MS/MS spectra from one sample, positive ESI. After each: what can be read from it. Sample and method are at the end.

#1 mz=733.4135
* 57.071;2
* 69.046;2
* 95.050;2
* 121.028;1
* 239.184;2
* 268.108;1
* 355.300;1
* 358.072;1
* 415.318;2
* 424.457;1
* 449.340;19
* 493.330;14 (C30H46NaO4+)
* 509.360;17 (C31H50NaO4+)
* 553.351;35 (C32H50NaO6+)
* 569.380;9 (C33H54NaO6+)
* 613.372;69
* 629.401;2
* 673.393;79 (C36H58NaO10+ loss of C2H4O2)
* 733.413;100 (C38H62NaO12+ precursor)
Annotation: Tentative composition C38H62NaO12+. Estimated probability 0.79. Eluted at 8.1 min.

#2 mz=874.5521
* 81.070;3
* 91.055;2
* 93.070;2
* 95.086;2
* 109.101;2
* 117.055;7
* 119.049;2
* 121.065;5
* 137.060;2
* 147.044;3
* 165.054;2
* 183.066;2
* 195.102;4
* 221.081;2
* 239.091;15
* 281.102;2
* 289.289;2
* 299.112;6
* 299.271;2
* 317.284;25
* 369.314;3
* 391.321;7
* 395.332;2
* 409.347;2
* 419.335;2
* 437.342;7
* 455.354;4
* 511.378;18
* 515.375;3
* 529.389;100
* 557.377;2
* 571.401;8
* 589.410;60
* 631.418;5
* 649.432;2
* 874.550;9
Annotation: By mass alone: 121.065 C8H9O+, 117.055 C5H9O3+. Eluted at 8.2 min.

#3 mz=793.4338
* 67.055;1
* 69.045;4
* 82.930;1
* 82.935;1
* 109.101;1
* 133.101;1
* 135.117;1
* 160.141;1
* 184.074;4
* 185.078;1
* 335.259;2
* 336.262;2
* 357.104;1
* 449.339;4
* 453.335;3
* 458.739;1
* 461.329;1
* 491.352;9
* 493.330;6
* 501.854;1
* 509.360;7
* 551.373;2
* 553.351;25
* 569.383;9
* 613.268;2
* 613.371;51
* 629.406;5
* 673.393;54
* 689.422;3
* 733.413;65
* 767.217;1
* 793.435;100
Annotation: Mass differences fit C2H4O2 to 733.413, C6H12O6 to 613.371. By mass alone: 69.045 C3H5N2+. Eluted at 8.2 min.

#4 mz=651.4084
* 93.070;1
* 105.070;1
* 131.085;1 (C10H11+)
* 207.063;1 (C9H12NaO4+)
* 231.100;3 (C12H16NaO3+)
* 267.084;3 (C11H16NaO6+)
* 291.120;5 (C14H20NaO5+)
* 317.209;2 (C18H30NaO3+)
* 351.142;3 (C16H24NaO7+)
* 373.234;1
* 427.356;1
* 443.351;1
* 471.347;2 (C28H48NaO4+)
* 487.374;1 (C29H52NaO4+)
* 503.369;1
* 531.366;10 (C30H52NaO6+)
* 547.400;2
* 591.387;23 (C32H56NaO8+ loss of C2H4O2)
* 633.395;1
* 651.406;100 (C34H60NaO10+ precursor)
Annotation: Tentative composition C34H60NaO10+. Estimated probability 0.51. Eluted at 8.3 min.

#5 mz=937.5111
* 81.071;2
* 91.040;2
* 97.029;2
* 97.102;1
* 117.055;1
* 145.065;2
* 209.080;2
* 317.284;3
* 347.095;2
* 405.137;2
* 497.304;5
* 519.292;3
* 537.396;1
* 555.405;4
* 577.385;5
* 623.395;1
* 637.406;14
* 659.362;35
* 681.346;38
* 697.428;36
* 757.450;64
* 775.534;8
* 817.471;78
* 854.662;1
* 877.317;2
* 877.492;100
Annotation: Mass differences fit C2H4O2 to 877.492, C6H12O6 to 757.450. Eluted at 8.3 min.

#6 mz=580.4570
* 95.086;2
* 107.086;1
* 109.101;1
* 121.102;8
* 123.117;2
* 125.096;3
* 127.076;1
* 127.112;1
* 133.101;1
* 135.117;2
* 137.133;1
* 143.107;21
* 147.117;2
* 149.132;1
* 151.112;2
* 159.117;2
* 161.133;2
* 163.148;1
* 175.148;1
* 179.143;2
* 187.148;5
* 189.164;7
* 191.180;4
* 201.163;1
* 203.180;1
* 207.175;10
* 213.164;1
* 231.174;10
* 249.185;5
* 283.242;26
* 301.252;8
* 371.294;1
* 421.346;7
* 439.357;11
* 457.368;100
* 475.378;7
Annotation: Ion C34H62NO6+, likely [M+NH4]+ of C34H58O6; structure open. Much of the strong signal is not assigned to this ion. Eluted at 8.4 min.

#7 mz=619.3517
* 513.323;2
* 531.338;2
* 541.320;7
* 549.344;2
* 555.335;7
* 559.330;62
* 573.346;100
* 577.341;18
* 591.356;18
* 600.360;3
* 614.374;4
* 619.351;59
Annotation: Ranked ion formulas (unconfirmed): C40H47N2O4+ 0.23; C31H55O10S+ 0.10. Mass differences fit CO to 591.356, C2H2O to 577.341, CH2O2 to 573.346, C2H4O2 to 559.330. Eluted at 8.4 min.

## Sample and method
Sample origin: Betula populifolia
Acquired on: Orbitrap Fusion
Run details: setting: botanical garden, adult live plants; material: flower
Title: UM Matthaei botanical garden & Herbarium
Tags: Plant peptides
